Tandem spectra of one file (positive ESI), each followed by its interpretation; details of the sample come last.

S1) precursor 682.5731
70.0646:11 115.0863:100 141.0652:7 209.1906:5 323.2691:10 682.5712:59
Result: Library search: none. Formula: undetermined. Small ions: 141.0652 C6H9N2O2+, 115.0863 C5H11N2O+, 70.0646 C4H8N+. RT = 1205 s

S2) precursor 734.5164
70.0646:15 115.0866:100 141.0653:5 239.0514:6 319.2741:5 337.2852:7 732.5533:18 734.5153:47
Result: Ion formula probably C39H75NO9P+. What was isolated is the M+2 isotope of that ion. RT = 1202 s

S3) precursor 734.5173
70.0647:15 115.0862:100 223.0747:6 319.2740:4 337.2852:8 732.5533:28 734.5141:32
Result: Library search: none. Formula: undetermined. Small ions: 115.0862 C5H11N2O+, 70.0647 C4H8N+. RT = 1206 s

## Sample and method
Organism: Vibrio
Acquired on: impact II
Extract: Wet
Medium: agar
Strain: Cn52-H1
Study: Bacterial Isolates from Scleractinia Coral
